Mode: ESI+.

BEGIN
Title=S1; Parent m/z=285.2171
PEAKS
(53.0313, 14)
(55.0541, 17) "C4H7+"
(57.0700, 29) "C4H9+"
(60.0807, 58) "C3H10N+"
(61.0841, 18)
(69.0701, 32) "C5H9+"
(70.0653, 28) "C4H8N+"
(71.0855, 16) "C5H11+"
(72.0809, 28) "C4H10N+"
(86.0967, 17) "C5H12N+"
(118.9067, 14)
(126.1277, 100) "C8H16N+"
(140.1434, 85) "C9H18N+"
(172.1337, 28) "C9H18NO2+"
(186.1505, 24)
(203.8564, 13)
END
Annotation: Tentative composition C15H29N2O3+. tR 0.8 min. Collision energy 50.

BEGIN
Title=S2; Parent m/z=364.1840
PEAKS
(51.9351, 9)
(70.0651, 12) "C4H8N+"
(72.0805, 13) "C4H10N+"
(75.9588, 8)
(86.0965, 8) "C5H12N+"
(120.0809, 26) "C8H10N+"
(138.0525, 17) "C5H9NNaO2+"
(154.0837, 29) "C6H13NNaO2+"
(182.8972, 9)
(199.8659, 8)
(251.1033, 14)
(251.1356, 100) "C11H20N2NaO3+"
(265.1161, 32) "C11H18N2NaO4+ (C5H9NO lost)"
(310.7232, 8)
(343.2695, 9)
END
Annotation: Likely formula C16H27N3O5 ([M+Na]+, ion C16H27N3NaO5+). The spectrum may be mixed. tR 1.0 min. Collision energy 50.

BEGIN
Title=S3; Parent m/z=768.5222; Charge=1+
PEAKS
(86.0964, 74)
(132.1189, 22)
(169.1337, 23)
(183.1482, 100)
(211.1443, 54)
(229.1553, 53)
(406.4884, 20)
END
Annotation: Fragments with one fitting formula: 169.1337 C9H17N2O+, 86.0964 C5H12N+. Possible markers: 86.0964 (leucine or isoleucine immonium). tR 1.0 min. Collision energy 50.

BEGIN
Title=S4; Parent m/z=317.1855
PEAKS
(55.0542, 15) "C4H7+"
(59.0491, 9) "C3H7O+"
(67.9903, 12)
(70.0651, 93) "C4H8N+"
(72.0809, 100) "C4H10N+"
(73.0839, 30)
(86.0964, 20) "C5H12N+"
(96.0813, 16) "C6H10N+"
(120.0813, 12) "C8H10N+"
(123.0918, 16) "C7H11N2+"
(124.0762, 13) "C7H10NO+"
(124.0949, 14)
(142.1228, 16) "C8H16NO+"
(152.0713, 11) "C8H10NO2+"
(174.1283, 33) "C12H16N+"
(220.1333, 54) "C13H18NO2+ (C5H7NO lost)"
(289.1537, 11) "C16H21N2O3+ (C2H4 lost)"
END
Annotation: Likely formula C18H24N2O3 ([M+H]+, ion C18H25N2O3+). tR 1.6 min. Collision energy 50.

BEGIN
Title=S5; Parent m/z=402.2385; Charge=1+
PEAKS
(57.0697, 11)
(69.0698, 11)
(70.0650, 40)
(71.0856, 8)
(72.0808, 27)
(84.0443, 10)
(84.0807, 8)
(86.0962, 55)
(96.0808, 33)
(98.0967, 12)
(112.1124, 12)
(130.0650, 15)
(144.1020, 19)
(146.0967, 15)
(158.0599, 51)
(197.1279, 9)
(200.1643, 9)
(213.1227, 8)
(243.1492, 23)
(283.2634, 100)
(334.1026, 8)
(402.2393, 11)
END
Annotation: Fragments with one fitting formula: 146.0967 C10H12N+, 144.1020 C7H14NO2+, 130.0650 C9H8N+, 112.1124 C7H14N+, 98.0967 C6H12N+, 96.0808 C6H10N+, 86.0962 C5H12N+, 84.0807 C5H10N+, 84.0443 C4H6NO+, 72.0808 C4H10N+, 71.0856 C5H11+, 70.0650 C4H8N+, 69.0698 C5H9+, 57.0697 C4H9+. Possible markers: 86.0962 (leucine or isoleucine immonium), 70.0650 (proline immonium). The spectrum may be mixed. tR 0.9 min. Collision energy 50.

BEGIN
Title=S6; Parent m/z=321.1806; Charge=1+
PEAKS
(54.9163, 11)
(56.0495, 70) "C3H6N+"
(70.0651, 38) "C4H8N+"
(86.0965, 31) "C5H12N+"
(91.0542, 19) "C7H7+"
(112.1119, 100) "C7H14N+"
(121.0649, 26) "C8H9O+"
(128.1071, 16) "C7H14NO+"
(136.0759, 32) "C8H10NO+"
(158.1178, 42) "C8H16NO2+"
(162.0899, 74)
(208.0969, 59) "C11H14NO3+"
(290.7200, 14)
END
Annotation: Likely formula C17H24N2O4 ([M+H]+, ion C17H25N2O4+). tR 1.0 min. Collision energy 50.

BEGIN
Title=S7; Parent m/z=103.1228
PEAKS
(69.0697, 18)
(77.0386, 13)
(86.0964, 100) "C5H12N+ (NH3 lost)"
(95.0496, 12)
END
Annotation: [M+H]+ of C5H14N2, probably Cadaverine, NCCCCCN. Likely class: Organonitrogen compounds. tR 1.4 min. Collision energy 50.
Chance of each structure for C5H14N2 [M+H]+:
- Cadaverine, NCCCCCN 0.86
- none of these 0.14

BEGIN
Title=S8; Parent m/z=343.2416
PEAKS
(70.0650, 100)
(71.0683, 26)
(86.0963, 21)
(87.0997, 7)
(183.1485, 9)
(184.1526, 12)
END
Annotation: Tentatively diprotin A, CCC(C)C(N)C(=O)N1CCCC1C(=O)NC(C(=O)O)C(C)CC or a related isomer (C17H31N3O4, [M+H]+). What was isolated is the M+1 isotope of that ion. tR 1.1 min. Collision energy 50.

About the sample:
Source: Escherichia coli
Acquired on: Thermo Orbitrap Exploris 240
Dose: 4x MIC
Material: culture supernatant
Strain: clinical isolate
Time: 2 h
Data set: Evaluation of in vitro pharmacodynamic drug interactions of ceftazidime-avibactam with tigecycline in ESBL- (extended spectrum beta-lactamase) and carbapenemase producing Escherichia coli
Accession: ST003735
